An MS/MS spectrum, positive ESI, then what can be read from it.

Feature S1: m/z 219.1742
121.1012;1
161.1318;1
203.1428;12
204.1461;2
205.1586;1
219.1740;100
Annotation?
C15H23O+; most likely C15H22O as [M+H]+. No structure assigned. Retention time: 56.3 min.
Structure candidates for C15H22O [M+H]+, most likely first: C=C(C)C1(CCC=C=O)CCC(C)=CC1C (11%); 2-[1-methyl-2,4-bis(prop-1-en-2-yl)cyclohexyl]ethenone, C=C(C)C1CCC(C)(C=C=O)C(C(=C)C)C1 (7%); 2,2,3,4,5,6,7-heptamethyl-4H-1-benzofuran, CC1=C2OC(C)(C)C(C)=C2C(C)C(C)=C1C (6%); 1-methyl-4-prop-1-en-2-ylspiro[4.5]dec-8-ene-8-carbaldehyde, C=C(C)C1CCC(C)C12CC=C(C=O)CC2 (4%); not listed (72%)
Assigned peaks: 121.1012 = C9H13+ loss of C6H10O; 161.1318 = C12H17+ loss of C3H6O; 203.1428 = C14H19O+ loss of CH4; 205.1586 = C14H21O+ loss of CH2; 219.1740 = C15H23O+ precursor

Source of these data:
Organism or sample type: Nelumbo nucifera
Instrument: Q Exactive
Study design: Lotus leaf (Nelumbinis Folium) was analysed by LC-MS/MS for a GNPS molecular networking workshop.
Material: leaf
Method: Q Exactive
Study: Workshop molecular network
Keywords: Lotus leaf (Nelumbinis Folium), GNPS
